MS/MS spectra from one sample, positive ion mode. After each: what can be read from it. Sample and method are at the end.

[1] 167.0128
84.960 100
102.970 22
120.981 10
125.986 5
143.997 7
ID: Reads as inorganic or metal-containing ion.

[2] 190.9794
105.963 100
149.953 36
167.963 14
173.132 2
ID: Reads as inorganic or metal-containing ion.

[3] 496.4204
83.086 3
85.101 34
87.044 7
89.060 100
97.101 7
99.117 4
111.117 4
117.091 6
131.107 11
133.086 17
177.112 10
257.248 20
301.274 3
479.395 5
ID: Assigned ions: 257.248 C16H33O2+, 131.107 C7H15O2+, 85.101 C6H13+. [M+NH4]+ of C26H54O7; a weak lead is 3,6,9,12,15,18-Hexaoxadotriacontan-1-ol, CCCCCCCCCCCCCCOCCOCCOCCOCCOCCOCCO or something close to it. Class: Organooxygen compounds.
Ranked candidates for C26H54O7 [M+NH4]+: 3,6,9,12,15,18-Hexaoxadotriacontan-1-ol, CCCCCCCCCCCCCCOCCOCCOCCOCCOCCOCCO, p=0.29; CCCCCCCCCCCCOCCOCCOCCOCCOCC(C)OCC(C)O (in silico), p=0.04; none of these, p=0.67

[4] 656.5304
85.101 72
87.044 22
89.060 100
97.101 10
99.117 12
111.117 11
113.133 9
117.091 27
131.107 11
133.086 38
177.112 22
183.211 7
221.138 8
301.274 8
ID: Main product ions: 117.091 C6H13O2+, 99.117 C7H15+, 87.044 C4H7O2+, 85.101 C6H13+. [M+NH4]+ of C34H70O10; a weak lead is CCCCCCCCCCCCCCCCOCCOCCOCCOCCOCCOCCOCCOCCOCCO or something close to it. Class: Organooxygen compounds.

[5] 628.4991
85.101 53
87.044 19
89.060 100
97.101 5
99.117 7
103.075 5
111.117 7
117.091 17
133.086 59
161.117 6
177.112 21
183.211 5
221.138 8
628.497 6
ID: Fragment formulas: 177.112 C8H17O4+, 133.086 C6H13O3+, 117.091 C6H13O2+, 89.060 C4H9O2+, 87.044 C4H7O2+, 85.101 C6H13+. [M+NH4]+ of C32H66O10; a weak lead is CCCCCCCCCCCCCCOCCOCCOCCOCCOCCOCCOCCOCCOCCO or something close to it. Class: Organooxygen compounds.

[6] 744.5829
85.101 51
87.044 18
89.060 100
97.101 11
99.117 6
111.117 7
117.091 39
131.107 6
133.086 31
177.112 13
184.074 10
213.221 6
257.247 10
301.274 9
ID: [M+NH4]+ of C38H78O12; a weak lead is CCCCCCCCCCCCCCCCOCCOCCOCCOCCOCCOCCOCCOCCOCCOCCOCCO or something close to it. Class: Organooxygen compounds.

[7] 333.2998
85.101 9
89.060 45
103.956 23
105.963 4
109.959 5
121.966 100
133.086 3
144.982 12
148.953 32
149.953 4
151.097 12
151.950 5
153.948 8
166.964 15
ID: Ion formula probably C19H41O4+. Much of the strong signal is not assigned to this ion.

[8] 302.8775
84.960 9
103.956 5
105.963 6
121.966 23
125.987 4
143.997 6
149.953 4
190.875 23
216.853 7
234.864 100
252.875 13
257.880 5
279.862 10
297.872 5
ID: Reads as inorganic or metal-containing ion.

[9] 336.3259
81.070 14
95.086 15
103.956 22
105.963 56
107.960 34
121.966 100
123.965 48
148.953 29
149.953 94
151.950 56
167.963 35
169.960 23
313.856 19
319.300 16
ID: Composition C22H42NO+; not identified further. A better scan would help confirm this. Much of the strong signal is not assigned to this ion.

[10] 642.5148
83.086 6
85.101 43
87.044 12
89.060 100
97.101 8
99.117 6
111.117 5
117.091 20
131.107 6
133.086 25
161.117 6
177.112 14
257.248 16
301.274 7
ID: Fragments: 89.060 C4H9O2+, 85.101 C6H13+. C33H72NO10+; most likely C33H68O10 as [M+NH4]+. No structure assigned. Class: Organooxygen compounds.
Ranked candidates for C33H68O10 [M+NH4]+: CCCCCCCCCCCCOCCOCCOCCOCCOCCOCCOCCOCCOCCOC(C)C, p=0.17; none of these, p=0.83

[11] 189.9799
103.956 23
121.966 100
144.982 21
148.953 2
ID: Reads as inorganic or metal-containing ion.

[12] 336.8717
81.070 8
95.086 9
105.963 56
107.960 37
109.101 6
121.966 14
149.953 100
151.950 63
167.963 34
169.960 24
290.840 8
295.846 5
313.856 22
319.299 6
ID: Reads as inorganic or metal-containing ion.

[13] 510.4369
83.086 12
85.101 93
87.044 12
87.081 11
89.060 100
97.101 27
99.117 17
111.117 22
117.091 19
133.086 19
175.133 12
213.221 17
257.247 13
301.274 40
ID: [M+NH4]+ of C27H56O7; a weak lead is CCCCCCCCCCCCCCCOCCOCCOCCOCCOCCOCCO or something close to it. Class: Organooxygen compounds.

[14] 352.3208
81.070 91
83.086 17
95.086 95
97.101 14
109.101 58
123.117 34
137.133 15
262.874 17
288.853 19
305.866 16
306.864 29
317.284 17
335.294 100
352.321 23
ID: A weak lead: FA 22:3, C22H38O2, [M+NH4]+.

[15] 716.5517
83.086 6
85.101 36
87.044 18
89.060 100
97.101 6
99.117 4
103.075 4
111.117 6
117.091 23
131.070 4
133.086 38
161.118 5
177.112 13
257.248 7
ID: [M+NH4]+ of C36H74O12; a weak lead is CCCCCCCCCCCCCCOCCOCCOCCOCCOCCOCCOCCOCCOCCOCCOCCO or something close to it. Class: Organooxygen compounds.
Ranked candidates for C36H74O12 [M+NH4]+: CCCCCCCCCCCCCCOCCOCCOCCOCCOCCOCCOCCOCCOCCOCCOCCO, p=0.68; none of these, p=0.32

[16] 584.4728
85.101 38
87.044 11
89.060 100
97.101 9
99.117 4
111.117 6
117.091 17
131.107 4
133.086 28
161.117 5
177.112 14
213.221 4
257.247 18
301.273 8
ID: Peaks explained: 257.247 C16H33O2+, 133.086 C6H13O3+, 89.060 C4H9O2+, 85.101 C6H13+. [M+NH4]+ of C30H62O9; a weak lead is CCCCCCCCOCCOCCOCCOCCOCCOCCOCCOCCOCCCCCC or something close to it. Class: Organooxygen compounds.

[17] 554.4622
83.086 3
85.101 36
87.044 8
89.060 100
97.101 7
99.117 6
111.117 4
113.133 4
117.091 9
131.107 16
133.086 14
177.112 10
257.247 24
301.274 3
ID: Main product ions: 257.247 C16H33O2+, 131.107 C7H15O2+, 85.101 C6H13+. C29H64NO8+; most likely C29H60O8 as [M+NH4]+. No structure assigned. Class: Organooxygen compounds.
Ranked candidates for C29H60O8 [M+NH4]+: CCCCCCCCCCCCOCCOCCOCCOCCOCCOCCOCCOC(C)C, p=0.30; CCCCCCCCCCCCOCCOCCOCCOCCOCCOCCOCCOCCC (in silico), p=0.06; none of these, p=0.64

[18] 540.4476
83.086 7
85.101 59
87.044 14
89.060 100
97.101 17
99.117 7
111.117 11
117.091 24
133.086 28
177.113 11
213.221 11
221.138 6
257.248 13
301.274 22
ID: Peaks explained: 117.091 C6H13O2+, 97.101 C7H13+, 85.101 C6H13+. [M+NH4]+ of C28H58O8; a weak lead is CCCCCCCCCCCCCCOCCOCCOCCOCCOCCOCCOCCO or something close to it. Class: Organooxygen compounds.
Ranked candidates for C28H58O8 [M+NH4]+: CCCCCCCCCCCCCCOCCOCCOCCOCCOCCOCCOCCO, p=0.16; CCCCCCCCCCCCOCC(C)OCC(C)OCCOCCOCCOCCOCCO, p=0.06; none of these, p=0.78

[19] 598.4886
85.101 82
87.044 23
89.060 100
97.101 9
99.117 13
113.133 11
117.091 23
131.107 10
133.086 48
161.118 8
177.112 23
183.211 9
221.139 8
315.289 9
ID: Main product ions: 117.091 C6H13O2+, 85.101 C6H13+. C31H68NO9+; most likely C31H64O9 as [M+NH4]+. No structure assigned. Class: Organooxygen compounds.
Ranked candidates for C31H64O9 [M+NH4]+: CCCCCCCCCCCCOCCOCCOCCOCCOCCOCCOCCOCCOC(C)C, p=0.09; CCCCCCCCCCCCOCC(C)OCC(C)OCC(C)OCCOCCOCCOCCOCCO, p=0.04; none of these, p=0.87

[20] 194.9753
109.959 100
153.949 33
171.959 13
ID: Reads as inorganic or metal-containing ion.

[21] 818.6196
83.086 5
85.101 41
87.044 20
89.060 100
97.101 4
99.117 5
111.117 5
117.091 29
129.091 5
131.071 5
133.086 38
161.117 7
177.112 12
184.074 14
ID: C41H88NO14+; most likely C41H84O14 as [M+NH4]+. No structure assigned.
Ranked candidates for C41H84O14 [M+NH4]+: CCCCCCCCCCCCCCCOCCOCCOCCOCCOCCOCCOCCOCCOCCOCCOCCOCCOCCO, p=0.50; none of these, p=0.50

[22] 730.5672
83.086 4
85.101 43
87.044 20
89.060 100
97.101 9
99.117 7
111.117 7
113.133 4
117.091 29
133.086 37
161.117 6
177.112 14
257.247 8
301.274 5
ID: Main product ions: 133.086 C6H13O3+, 117.091 C6H13O2+, 89.060 C4H9O2+, 85.101 C6H13+. [M+NH4]+ of C37H76O12; a weak lead is CCCCCCCCCCCCCCCOCCOCCOCCOCCOCCOCCOCCOCCOCCOCCOCCO or something close to it. Class: Organooxygen compounds.
Ranked candidates for C37H76O12 [M+NH4]+: CCCCCCCCCCCCCCCOCCOCCOCCOCCOCCOCCOCCOCCOCCOCCOCCO, p=0.41; none of these, p=0.59

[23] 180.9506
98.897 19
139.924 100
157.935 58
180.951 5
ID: Reads as inorganic or metal-containing ion.

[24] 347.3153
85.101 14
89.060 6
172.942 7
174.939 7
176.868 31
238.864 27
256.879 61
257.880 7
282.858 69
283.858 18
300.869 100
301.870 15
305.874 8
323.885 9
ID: Ion formula probably C20H43O4+. A better scan would help confirm this. Much of the strong signal is not assigned to this ion.

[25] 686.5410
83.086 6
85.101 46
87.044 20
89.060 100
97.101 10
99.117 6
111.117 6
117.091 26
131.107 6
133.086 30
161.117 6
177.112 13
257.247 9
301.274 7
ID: [M+NH4]+ of C35H72O11; a weak lead is CCCCCCCCCCCCCCCOCCOCCOCCOCCOCCOCCOCCOCCOCCOCCO or something close to it. Class: Organooxygen compounds.

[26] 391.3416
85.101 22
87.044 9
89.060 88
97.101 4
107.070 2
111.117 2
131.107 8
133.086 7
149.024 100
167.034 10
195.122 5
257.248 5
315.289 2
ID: C22H47O5+; most likely C22H46O5 as [M+H]+. No structure assigned. Class: Organooxygen compounds.
Ranked candidates for C22H46O5 [M+H]+: CCCCCCCCCCCCOCCOCCOCC(C)OCC(C)O (in silico), p=0.13; CCCCCCCCCCCCOCC(C)OCC(C)OCCOCCO, p=0.11; none of these, p=0.76

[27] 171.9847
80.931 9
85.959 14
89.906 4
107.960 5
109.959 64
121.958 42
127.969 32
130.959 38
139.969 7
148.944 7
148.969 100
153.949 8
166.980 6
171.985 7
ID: Reads as inorganic or metal-containing ion.

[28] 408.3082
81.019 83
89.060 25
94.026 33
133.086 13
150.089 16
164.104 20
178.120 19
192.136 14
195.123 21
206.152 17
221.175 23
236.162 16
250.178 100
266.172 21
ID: No confident match or formula.

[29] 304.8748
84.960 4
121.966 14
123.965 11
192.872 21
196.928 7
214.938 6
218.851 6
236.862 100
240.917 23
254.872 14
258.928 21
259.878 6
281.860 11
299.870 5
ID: Reads as inorganic or metal-containing ion.

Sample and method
Instrument: Q Exactive
Preparation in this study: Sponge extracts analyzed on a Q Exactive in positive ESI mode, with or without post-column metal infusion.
Material: sponge extract
Method: positive mode, Fe/Cu/Zn infusion
Study: 06102022 QE pos-mode
Accession: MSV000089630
